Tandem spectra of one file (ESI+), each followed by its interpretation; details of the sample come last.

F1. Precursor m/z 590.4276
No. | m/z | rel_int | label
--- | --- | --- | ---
1 | 133.086 | 100.0 | 
2 | 89.060 | 87.7 | 
3 | 291.232 | 52.0 | C19H31O2+
4 | 71.086 | 42.3 | C5H11+
5 | 177.112 | 28.7 | 
6 | 247.206 | 23.5 | C17H27O+
7 | 333.785 | 23.1 | 
8 | 85.102 | 21.7 | C6H13+
9 | 165.091 | 21.7 | C10H13O2+
10 | 573.399 | 21.6 | C31H57O9+ (NH3 lost)
11 | 87.045 | 17.4 | C4H7O2+
12 | 333.746 | 14.6 | 
13 | 447.261 | 14.5 | C22H39O9+
14 | 121.065 | 9.4 | C8H9O+
15 | 191.107 | 8.7 | C12H15O2+
16 | 57.071 | 8.7 | C4H9+
17 | 255.161 | 7.9 | 
18 | 320.094 | 7.9 | 
19 | 361.258 | 7.1 | C19H37O6+
20 | 128.100 | 6.8 | 
21 | 82.917 | 6.8 | 
22 | 57.007 | 6.3 | 
Result: [M+NH4]+ of C31H56O9; a weak lead is CCCCCCCCCc1ccc(OCCOCCOCCOCCOCCOCCOCCOCCO)cc1 or something close to it. (p = 0.52). tR 7.1 min.
Candidates for C31H56O9 [M+NH4]+, with the chance of each: 42% CCCCCCCCCc1ccc(OCCOCCOCCOCCOCCOCCOCCOCCO)cc1; 7% CCCCCCC(C)(C)c1ccc(OCCOCCOCCOCCOCCOCCOCCOCCO)cc1; 3% CCC(C)CCC(CC)c1ccc(OCCOCCOCCOCCOCCOCCOCCOCCO)cc1; 48% other

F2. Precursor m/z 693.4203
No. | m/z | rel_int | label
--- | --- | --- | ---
1 | 435.326 | 100.0 | C30H43O2+
2 | 215.143 | 89.2 | C15H19O+
3 | 417.315 | 52.1 | 
4 | 495.347 | 50.5 | C32H47O4+
5 | 453.337 | 37.4 | C30H45O3+
6 | 149.133 | 28.9 | 
7 | 189.164 | 23.7 | 
8 | 207.175 | 20.6 | C14H23O+
9 | 229.159 | 19.5 | C16H21O+
10 | 477.336 | 18.8 | 
11 | 173.133 | 15.1 | 
12 | 177.163 | 13.6 | C13H21+
13 | 107.086 | 13.3 | C8H11+
14 | 213.128 | 13.1 | C15H17O+
15 | 199.148 | 12.9 | C15H19+
16 | 615.388 | 12.8 | C36H55O8+ (C2H6O3 lost)
17 | 393.317 | 12.7 | C28H41O+
18 | 187.149 | 11.9 | 
19 | 95.086 | 11.8 | C7H11+
20 | 213.164 | 11.7 | C16H21+
21 | 377.284 | 11.4 | C27H37O+
22 | 215.176 | 11.2 | 
Result: Likely formula C38H60O11 ([M+H]+, ion C38H61O11+). (p = 0.70). tR 6.1 min.

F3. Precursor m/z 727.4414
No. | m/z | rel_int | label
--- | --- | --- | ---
1 | 451.321 | 100.0 | C30H43O3+
2 | 439.321 | 74.3 | C29H43O3+
3 | 213.128 | 32.4 | C15H17O+
4 | 199.096 | 28.9 | C10H15O4+
5 | 433.310 | 25.9 | C30H41O2+
6 | 227.143 | 24.1 | C16H19O+
7 | 71.050 | 24.0 | C4H7O+
8 | 511.342 | 19.4 | C32H47O5+
9 | 211.112 | 17.3 | C15H15O+
10 | 215.143 | 13.4 | C15H19O+
11 | 159.117 | 13.2 | 
12 | 185.133 | 12.4 | C14H17+
13 | 173.133 | 11.8 | 
14 | 161.132 | 10.5 | 
15 | 421.310 | 10.3 | C29H41O2+
16 | 415.300 | 10.0 | C30H39O+
17 | 121.101 | 9.0 | 
18 | 107.086 | 8.7 | C8H11+
19 | 133.101 | 8.6 | 
20 | 119.086 | 8.1 | C9H11+
21 | 147.117 | 8.0 | 
22 | 469.331 | 7.8 | C30H45O4+
Result: Ion formula probably C42H63O10+. (p = 0.82). tR 7.0 min.

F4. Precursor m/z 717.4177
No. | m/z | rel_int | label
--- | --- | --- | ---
1 | 439.321 | 100.0 | C29H43O3+
2 | 451.320 | 88.3 | C30H43O3+
3 | 469.332 | 38.7 | C30H45O4+
4 | 511.342 | 33.4 | C32H47O5+
5 | 433.312 | 28.4 | C30H41O2+
6 | 227.143 | 18.5 | C16H19O+
7 | 149.133 | 18.0 | 
8 | 529.352 | 17.4 | C32H49O6+
9 | 185.133 | 16.8 | C14H17+
10 | 457.334 | 16.4 | 
11 | 173.133 | 16.3 | 
12 | 159.117 | 16.2 | 
13 | 213.128 | 15.4 | C15H17O+
14 | 201.164 | 13.9 | 
15 | 189.164 | 13.7 | 
16 | 393.280 | 13.3 | C27H37O2+
17 | 187.148 | 12.9 | 
18 | 421.310 | 12.5 | C29H41O2+
19 | 109.102 | 12.0 | C8H13+
20 | 231.138 | 11.5 | C15H19O2+
21 | 215.144 | 11.1 | C15H19O+
22 | 171.065 | 10.9 | C8H11O4+
Result: Ion formula probably C40H61O11+. A better scan would help confirm this. (p = 0.69). tR 6.3 min.

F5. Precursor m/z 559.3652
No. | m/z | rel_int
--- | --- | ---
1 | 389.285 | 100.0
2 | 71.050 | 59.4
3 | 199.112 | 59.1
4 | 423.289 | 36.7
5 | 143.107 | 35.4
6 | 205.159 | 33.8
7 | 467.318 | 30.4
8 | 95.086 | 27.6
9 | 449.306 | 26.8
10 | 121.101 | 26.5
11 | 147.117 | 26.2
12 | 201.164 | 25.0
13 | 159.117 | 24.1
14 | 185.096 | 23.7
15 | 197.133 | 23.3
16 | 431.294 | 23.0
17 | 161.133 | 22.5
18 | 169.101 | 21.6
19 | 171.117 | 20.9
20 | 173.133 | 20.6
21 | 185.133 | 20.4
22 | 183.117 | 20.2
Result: Fragments with one fitting formula: 171.117 C13H15+, 169.101 C13H13+, 143.107 C8H15O2+, 95.086 C7H11+, 71.050 C4H7O+. tR 6.5 min.

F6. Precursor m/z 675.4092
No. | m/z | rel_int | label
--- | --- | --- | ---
1 | 451.321 | 100.0 | C30H43O3+
2 | 439.321 | 67.3 | C29H43O3+
3 | 511.342 | 60.2 | C32H47O5+
4 | 469.332 | 28.5 | C30H45O4+
5 | 529.353 | 27.3 | C32H49O6+
6 | 215.144 | 26.9 | C15H19O+
7 | 435.326 | 24.8 | C30H43O2+
8 | 433.311 | 21.7 | C30H41O2+
9 | 597.380 | 21.6 | C36H53O7+ (C2H6O3 lost)
10 | 453.338 | 19.0 | C30H45O3+
11 | 417.314 | 18.1 | C30H41O+
12 | 229.159 | 17.6 | C16H21O+
13 | 441.329 | 17.5 | 
14 | 213.128 | 17.2 | C15H17O+
15 | 657.414 | 15.5 | 
16 | 189.164 | 12.1 | 
17 | 615.388 | 11.6 | C36H55O8+ (C2H4O2 lost)
18 | 185.132 | 11.5 | C14H17+
19 | 149.133 | 11.0 | 
20 | 227.143 | 10.7 | C16H19O+
21 | 173.133 | 10.3 | 
22 | 423.325 | 10.0 | C29H43O2+
Result: Ion formula probably C38H59O10+. (p = 0.81). tR 6.0 min.

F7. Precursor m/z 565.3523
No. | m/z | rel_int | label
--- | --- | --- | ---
1 | 59.050 | 100.0 | C3H7O+
2 | 437.305 | 63.3 | C29H41O3+
3 | 129.055 | 56.0 | C6H9O3+
4 | 419.295 | 18.1 | C29H39O2+
5 | 169.101 | 14.1 | C13H13+
6 | 95.086 | 12.5 | C7H11+
7 | 109.102 | 10.3 | C8H13+
8 | 257.153 | 8.8 | C17H21O2+
9 | 269.154 | 7.7 | C18H21O2+
10 | 401.284 | 7.5 | C29H37O+
11 | 81.071 | 6.5 | C6H9+
12 | 251.143 | 6.2 | C18H19O+
13 | 199.112 | 5.8 | C14H15O+
14 | 283.170 | 5.7 | C19H23O2+
15 | 223.148 | 5.7 | C17H19+
16 | 123.117 | 5.6 | C9H15+
17 | 195.117 | 5.2 | C15H15+
18 | 265.160 | 5.2 | C19H21O+
19 | 149.133 | 5.2 | 
20 | 183.117 | 5.1 | C14H15+
21 | 239.143 | 5.0 | C17H19O+
22 | 135.117 | 4.9 | C10H15+
Result: Ion formula probably C35H49O6+. (p = 0.87). tR 5.9 min.

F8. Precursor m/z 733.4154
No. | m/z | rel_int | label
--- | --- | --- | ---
1 | 451.321 | 100.0 | C30H43O3+
2 | 439.321 | 85.3 | C29H43O3+
3 | 145.050 | 63.8 | C6H9O4+
4 | 433.309 | 38.9 | C30H41O2+
5 | 511.343 | 33.0 | C32H47O5+
6 | 529.351 | 27.2 | C32H49O6+
7 | 213.127 | 24.1 | C15H17O+
8 | 469.331 | 23.4 | C30H45O4+
9 | 457.332 | 23.1 | C29H45O4+
10 | 159.117 | 21.5 | 
11 | 227.144 | 20.7 | C16H19O+
12 | 215.143 | 17.8 | C15H19O+
13 | 161.132 | 15.2 | 
14 | 231.138 | 14.4 | C15H19O2+
15 | 173.133 | 14.4 | 
16 | 201.164 | 14.3 | 
17 | 149.133 | 13.4 | 
18 | 95.086 | 13.2 | C7H11+
19 | 185.133 | 13.1 | C14H17+
20 | 205.159 | 12.9 | 
21 | 393.277 | 12.5 | C27H37O2+
22 | 415.299 | 12.5 | C30H39O+
Result: Likely formula C40H60O12 ([M+H]+, ion C40H61O12+). (p = 0.71). tR 6.0 min.
Candidates for C40H60O12 [M+H]+, with the chance of each: 20% CC1(C)C(OC2OCC(O)C(O)C2OC2OC(CO)C(O)C2O)CCC2(C)C1CCC1(C)C2C=CC2=C3C4(CCC(C)(OC4=O)C3(C)O)CCC21C; 80% other

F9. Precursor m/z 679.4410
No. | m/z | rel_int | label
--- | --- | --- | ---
1 | 421.347 | 100.0 | C30H45O+
2 | 403.336 | 40.2 | 
3 | 481.368 | 40.1 | C32H49O3+
4 | 175.148 | 24.4 | C13H19+
5 | 215.180 | 23.2 | C16H23+
6 | 201.164 | 23.1 | 
7 | 463.357 | 18.8 | 
8 | 187.148 | 16.5 | 
9 | 439.358 | 16.0 | C30H47O2+
10 | 95.086 | 15.6 | C7H11+
11 | 149.133 | 13.7 | 
12 | 189.164 | 13.2 | 
13 | 109.102 | 13.1 | C8H13+
14 | 213.164 | 12.6 | C16H21+
15 | 363.305 | 11.6 | C27H39+
16 | 177.164 | 11.3 | C13H21+
17 | 161.133 | 11.1 | 
18 | 173.133 | 10.3 | 
19 | 203.180 | 9.9 | C15H23+
20 | 205.159 | 9.6 | 
21 | 163.148 | 9.4 | C12H19+
22 | 147.117 | 9.0 | 
Result: Likely formula C38H62O10 ([M+H]+, ion C38H63O10+). (p = 0.81). tR 6.4 min.

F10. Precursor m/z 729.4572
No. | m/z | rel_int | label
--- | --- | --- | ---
1 | 57.071 | 100.0 | C4H9+
2 | 85.065 | 67.9 | C5H9O+
3 | 197.132 | 30.8 | C15H17+
4 | 467.315 | 23.6 | C30H43O4+
5 | 437.305 | 19.4 | C29H41O3+
6 | 185.117 | 19.0 | C10H17O3+
7 | 449.306 | 19.0 | C30H41O3+
8 | 431.295 | 15.4 | C30H39O2+
9 | 187.148 | 12.4 | 
10 | 103.076 | 12.1 | C5H11O2+
11 | 205.159 | 11.8 | 
12 | 183.117 | 11.7 | C14H15+
13 | 149.133 | 11.3 | 
14 | 111.081 | 11.3 | C7H11O+
15 | 157.101 | 11.1 | C12H13+
16 | 161.133 | 11.1 | 
17 | 185.133 | 10.1 | C14H17+
18 | 171.117 | 9.5 | C13H15+
19 | 169.101 | 9.3 | C13H13+
20 | 173.133 | 9.2 | 
21 | 175.148 | 8.7 | C13H19+
22 | 159.117 | 8.7 | 
Result: Ion formula probably C42H65O10+. (p = 0.73). tR 7.2 min.

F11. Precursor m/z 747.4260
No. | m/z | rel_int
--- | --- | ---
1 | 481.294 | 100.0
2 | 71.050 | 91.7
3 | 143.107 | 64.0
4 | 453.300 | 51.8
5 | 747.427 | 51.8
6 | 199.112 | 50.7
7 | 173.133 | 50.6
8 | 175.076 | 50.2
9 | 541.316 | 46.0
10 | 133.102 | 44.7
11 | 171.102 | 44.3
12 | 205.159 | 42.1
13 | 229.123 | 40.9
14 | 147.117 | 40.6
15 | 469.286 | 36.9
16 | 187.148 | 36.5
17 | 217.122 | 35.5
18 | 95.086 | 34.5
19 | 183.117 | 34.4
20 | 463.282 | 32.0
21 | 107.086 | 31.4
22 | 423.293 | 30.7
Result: Fragments with one fitting formula: 143.107 C8H15O2+, 107.086 C8H11+, 95.086 C7H11+, 71.050 C4H7O+. Tentative formulas, best first: C41H64O10P+ 0.31. tR 6.5 min.

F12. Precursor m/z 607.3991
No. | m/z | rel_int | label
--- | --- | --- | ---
1 | 71.050 | 100.0 | C4H7O+
2 | 143.107 | 52.5 | C8H15O2+
3 | 437.305 | 25.8 | C29H41O3+
4 | 171.102 | 22.9 | C9H15O3+
5 | 169.101 | 19.8 | C13H13+
6 | 89.060 | 19.0 | 
7 | 419.295 | 14.2 | C29H39O2+
8 | 95.086 | 11.3 | C7H11+
9 | 161.117 | 10.6 | 
10 | 109.102 | 8.7 | C8H13+
11 | 199.112 | 7.3 | C14H15O+
12 | 81.071 | 6.7 | C6H9+
13 | 181.101 | 6.1 | C14H13+
14 | 183.117 | 5.7 | C14H15+
15 | 223.148 | 5.7 | C17H19+
16 | 195.117 | 5.6 | C15H15+
17 | 107.086 | 5.3 | C8H11+
18 | 121.101 | 5.2 | 
19 | 401.284 | 5.1 | C29H37O+
20 | 221.132 | 4.8 | C17H17+
21 | 209.133 | 4.7 | C16H17+
22 | 257.154 | 4.6 | C17H21O2+
Result: Ion formula probably C38H55O6+. (p = 0.64). tR 6.9 min.

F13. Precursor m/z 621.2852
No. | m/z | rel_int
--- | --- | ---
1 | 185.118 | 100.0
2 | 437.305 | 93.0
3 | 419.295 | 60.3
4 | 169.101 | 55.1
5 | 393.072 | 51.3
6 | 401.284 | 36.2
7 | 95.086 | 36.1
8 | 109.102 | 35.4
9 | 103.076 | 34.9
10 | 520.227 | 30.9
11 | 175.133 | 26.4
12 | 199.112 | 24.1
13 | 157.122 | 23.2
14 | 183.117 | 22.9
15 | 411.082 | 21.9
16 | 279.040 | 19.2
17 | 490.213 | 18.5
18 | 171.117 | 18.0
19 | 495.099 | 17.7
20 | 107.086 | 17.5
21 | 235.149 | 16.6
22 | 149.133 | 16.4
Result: Fragments with one fitting formula: 171.117 C13H15+, 169.101 C13H13+, 109.102 C8H13+, 107.086 C8H11+, 103.076 C5H11O2+, 95.086 C7H11+. tR 7.2 min.

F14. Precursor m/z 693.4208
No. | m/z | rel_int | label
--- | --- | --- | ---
1 | 435.326 | 100.0 | C30H43O2+
2 | 215.143 | 71.8 | C15H19O+
3 | 417.316 | 56.1 | 
4 | 495.349 | 50.7 | C32H47O4+
5 | 453.335 | 39.2 | C30H45O3+
6 | 149.133 | 19.2 | 
7 | 229.159 | 19.1 | C16H21O+
8 | 207.175 | 18.0 | C14H23O+
9 | 189.164 | 17.8 | 
10 | 405.316 | 17.0 | C29H41O+
11 | 177.165 | 16.5 | C13H21+
12 | 377.284 | 16.2 | C27H37O+
13 | 423.325 | 15.6 | C29H43O2+
14 | 477.337 | 15.0 | 
15 | 173.133 | 14.5 | 
16 | 199.149 | 13.8 | C15H19+
17 | 107.086 | 13.7 | C8H11+
18 | 175.148 | 13.5 | C13H19+
19 | 213.164 | 13.0 | C16H21+
20 | 393.314 | 13.0 | C28H41O+
21 | 615.390 | 12.7 | C36H55O8+ (C2H6O3 lost)
22 | 211.148 | 12.4 | C16H19+
Result: Likely formula C38H60O11 ([M+H]+, ion C38H61O11+). (p = 0.70). tR 6.6 min.

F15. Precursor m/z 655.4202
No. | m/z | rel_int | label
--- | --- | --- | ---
1 | 71.050 | 100.0 | C4H7O+
2 | 143.107 | 79.3 | C8H15O2+
3 | 449.305 | 62.8 | C30H41O3+
4 | 467.317 | 54.1 | C30H43O4+
5 | 171.102 | 43.9 | C9H15O3+
6 | 197.133 | 41.2 | C15H17+
7 | 431.296 | 37.3 | C30H39O2+
8 | 183.117 | 34.5 | C14H15+
9 | 89.060 | 33.5 | 
10 | 205.159 | 33.3 | 
11 | 655.421 | 30.9 | precursor
12 | 169.101 | 28.7 | C13H13+
13 | 149.133 | 28.6 | 
14 | 185.132 | 27.3 | C14H17+
15 | 147.117 | 26.0 | 
16 | 173.132 | 26.0 | 
17 | 159.117 | 24.5 | 
18 | 157.101 | 24.3 | C12H13+
19 | 145.101 | 24.1 | C11H13+
20 | 95.086 | 23.7 | C7H11+
21 | 171.117 | 23.0 | C13H15+
22 | 187.148 | 22.3 | 
Result: Ion formula probably C39H59O8+. This ion alone may not settle the call. (p = 0.89). tR 6.9 min.

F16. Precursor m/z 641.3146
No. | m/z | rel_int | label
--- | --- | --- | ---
1 | 641.314 | 100.0 | precursor
2 | 597.325 | 49.6 | C29H50NaO11+ (CO2 lost)
3 | 375.250 | 28.0 | C21H36NaO4+
4 | 393.261 | 18.4 | C21H38NaO5+
5 | 555.313 | 9.2 | C27H48NaO10+ (C3H2O3 lost)
6 | 221.114 | 4.2 | C11H18NaO3+
7 | 399.195 | 3.4 | 
8 | 289.052 | 1.9 | 
9 | 578.330 | 1.7 | 
10 | 357.742 | 1.6 | 
11 | 638.173 | 1.6 | 
12 | 439.329 | 1.6 | 
13 | 277.159 | 1.5 | 
14 | 169.078 | 1.4 | 
15 | 69.034 | 1.4 | 
16 | 253.225 | 1.3 | 
17 | 69.965 | 1.2 | 
Result: Likely formula C30H50O13 ([M+Na]+, ion C30H50NaO13+). (p = 0.78). tR 6.0 min.

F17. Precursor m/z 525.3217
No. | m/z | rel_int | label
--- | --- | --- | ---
1 | 453.300 | 100.0 | C29H41O4+ (C3H4O2 lost)
2 | 447.290 | 44.9 | C30H39O3+ (C2H6O3 lost)
3 | 525.320 | 29.0 | precursor
4 | 465.300 | 27.8 | C30H41O4+ (C2H4O2 lost)
5 | 203.143 | 27.2 | C14H19O+
6 | 147.117 | 26.5 | 
7 | 217.159 | 25.6 | C15H21O+
8 | 187.148 | 25.6 | 
9 | 159.117 | 23.7 | 
10 | 145.101 | 23.3 | C11H13+
11 | 435.291 | 23.2 | C29H39O3+ (C3H6O3 lost)
12 | 417.278 | 22.5 | C29H37O2+
13 | 107.086 | 22.3 | C8H11+
14 | 507.310 | 21.5 | C32H43O5+ (H2O lost)
15 | 199.149 | 21.0 | C15H19+
16 | 109.101 | 20.0 | C8H13+
17 | 173.133 | 19.6 | 
18 | 185.133 | 19.2 | C14H17+
19 | 197.133 | 18.6 | C15H17+
20 | 429.278 | 17.4 | C30H37O2+ (C2H8O4 lost)
21 | 157.101 | 16.8 | C12H13+
22 | 121.101 | 16.7 | 
Result: Ion formula probably C32H45O6+. (p = 0.84). tR 6.4 min.

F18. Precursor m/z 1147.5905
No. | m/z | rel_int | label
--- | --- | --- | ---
1 | 423.326 | 100.0 | C29H43O2+
2 | 453.337 | 91.9 | C30H45O3+
3 | 435.326 | 88.9 | C30H43O2+
4 | 405.315 | 62.1 | C29H41O+
5 | 513.357 | 45.0 | C32H49O5+
6 | 417.315 | 41.7 | C30H41O+
7 | 143.071 | 39.8 | C7H11O3+
8 | 565.390 | 31.3 | 
9 | 163.060 | 24.2 | C6H11O5+
10 | 471.348 | 23.5 | C30H47O4+
11 | 441.335 | 22.8 | C29H45O3+
12 | 229.157 | 19.7 | 
13 | 145.049 | 19.0 | C6H9O4+
14 | 85.029 | 17.3 | C4H5O2+
15 | 183.118 | 14.9 | C14H15+
16 | 377.283 | 14.5 | C27H37O+
17 | 97.029 | 14.3 | C5H5O2+
18 | 115.076 | 13.7 | C6H11O2+
19 | 189.164 | 13.5 | 
20 | 211.148 | 13.5 | C16H19+
21 | 387.305 | 12.9 | C29H39+
22 | 205.159 | 12.6 | 
Result: Ion formula probably C56H91O24+. (p = 0.88). tR 6.6 min.

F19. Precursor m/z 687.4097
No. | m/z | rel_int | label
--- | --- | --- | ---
1 | 73.066 | 100.0 | C4H9O+
2 | 197.133 | 20.9 | C15H17+
3 | 143.071 | 19.9 | C7H11O3+
4 | 205.159 | 13.6 | 
5 | 243.138 | 12.5 | C16H19O2+
6 | 449.305 | 11.8 | C30H41O3+
7 | 467.316 | 11.5 | C30H43O4+
8 | 431.296 | 8.3 | C30H39O2+
9 | 171.117 | 8.1 | C13H15+
10 | 183.117 | 7.8 | C14H15+
11 | 169.101 | 7.8 | C13H13+
12 | 185.133 | 7.6 | C14H17+
13 | 173.132 | 7.5 | 
14 | 159.117 | 7.2 | 
15 | 161.133 | 7.0 | 
16 | 223.169 | 7.0 | C14H23O2+
17 | 189.164 | 6.8 | 
18 | 115.076 | 6.6 | C6H11O2+
19 | 147.117 | 6.4 | 
20 | 157.101 | 5.9 | C12H13+
21 | 187.148 | 5.5 | 
22 | 145.101 | 5.5 | C11H13+
Result: Likely formula C39H58O10 ([M+H]+, ion C39H59O10+). (p = 0.83). tR 6.2 min.

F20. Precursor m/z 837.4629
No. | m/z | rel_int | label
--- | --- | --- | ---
1 | 451.321 | 100.0 | C30H43O3+
2 | 433.311 | 98.9 | C30H41O2+
3 | 439.321 | 55.0 | C29H43O3+
4 | 69.034 | 52.2 | C4H5O+
5 | 213.128 | 51.1 | C15H17O+
6 | 511.342 | 48.7 | C32H47O5+
7 | 613.376 | 44.0 | C36H53O8+
8 | 421.310 | 42.4 | C29H41O2+
9 | 415.300 | 40.9 | C30H39O+
10 | 469.332 | 33.6 | C30H45O4+
11 | 493.332 | 31.8 | C32H45O4+
12 | 211.112 | 29.0 | C15H15O+
13 | 227.143 | 26.4 | C16H19O+
14 | 601.374 | 26.1 | C35H53O8+
15 | 185.133 | 21.6 | C14H17+
16 | 215.143 | 21.4 | C15H19O+
17 | 403.301 | 19.0 | C29H39O+
18 | 159.117 | 18.7 | 
19 | 149.133 | 17.7 | 
20 | 673.396 | 17.3 | C38H57O10+
21 | 161.133 | 16.4 | 
22 | 189.164 | 16.4 | 
Result: Ion formula probably C44H69O15+. (p = 0.57). tR 6.0 min.

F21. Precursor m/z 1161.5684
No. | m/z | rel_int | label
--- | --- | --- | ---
1 | 437.305 | 100.0 | C29H41O3+
2 | 449.305 | 84.1 | C30H41O3+
3 | 467.316 | 81.7 | C30H43O4+
4 | 419.294 | 69.2 | C29H39O2+
5 | 455.316 | 51.5 | C29H43O4+
6 | 115.076 | 50.6 | C6H11O2+
7 | 485.326 | 41.6 | C30H45O5+
8 | 431.295 | 38.6 | C30H39O2+
9 | 527.337 | 36.7 | 
10 | 579.368 | 35.4 | 
11 | 401.284 | 27.5 | C29H37O+
12 | 163.060 | 27.2 | C6H11O5+
13 | 145.050 | 24.3 | C6H9O4+
14 | 143.070 | 21.8 | C7H11O3+
15 | 189.164 | 20.5 | 
16 | 205.159 | 20.3 | 
17 | 169.101 | 19.1 | C13H13+
18 | 509.328 | 18.8 | C32H45O5+
19 | 207.174 | 18.4 | C14H23O+
20 | 97.029 | 17.8 | C5H5O2+
21 | 197.133 | 17.8 | C15H17+
22 | 85.029 | 17.5 | C4H5O2+
Result: [M+H]+ of C56H88O25; a weak lead is CCC(C)(OC(C)=O)C(=O)OC1C(OC(C)=O)C2(CO)C(CC1(C)C)C1=CCC3C4(C)CCC(OC5OC(C(=O)O)C(O)C(OC6OCC(O)C(O)C6O)C5OC5OC(CO)C(O)C(O)C5O)C(C)(C)C4CCC3(C)C1(C)C(O)C2O or something close to it. Likely class: Prenol lipids. (p = 0.51). tR 6.2 min.

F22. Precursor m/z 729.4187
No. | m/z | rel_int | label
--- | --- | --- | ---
1 | 463.284 | 100.0 | C30H39O4+
2 | 71.050 | 71.9 | C4H7O+
3 | 175.076 | 65.6 | C11H11O2+
4 | 435.290 | 50.9 | C29H39O3+
5 | 143.107 | 42.0 | C8H15O2+
6 | 451.286 | 39.4 | C29H39O4+
7 | 147.117 | 37.0 | 
8 | 445.284 | 36.9 | 
9 | 729.415 | 32.5 | precursor
10 | 211.111 | 30.6 | C15H15O+
11 | 481.298 | 28.7 | C30H41O5+
12 | 171.101 | 27.3 | C9H15O3+
13 | 417.279 | 26.9 | C29H37O2+
14 | 183.117 | 26.7 | C14H15+
15 | 147.081 | 25.7 | C10H11O+
16 | 523.306 | 25.5 | C32H43O6+
17 | 433.274 | 24.8 | C29H37O3+
18 | 89.060 | 23.8 | 
19 | 229.123 | 22.2 | C15H17O2+
20 | 711.410 | 22.0 | C41H59O10+ (H2O lost)
21 | 133.102 | 20.8 | 
22 | 157.101 | 19.8 | C12H13+
Result: Ion formula probably C41H61O11+. A better scan would help confirm this. (p = 0.62). tR 6.5 min.

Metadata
Organism: Jeffersonia diphylla
Mass spectrometer: Orbitrap Fusion
Study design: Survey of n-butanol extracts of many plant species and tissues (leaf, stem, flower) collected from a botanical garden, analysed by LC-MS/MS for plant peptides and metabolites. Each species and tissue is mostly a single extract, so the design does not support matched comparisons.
Setting: botanical garden, adult live plants
Material: leaf
Dataset: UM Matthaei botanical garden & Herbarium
Tags: Plant peptides
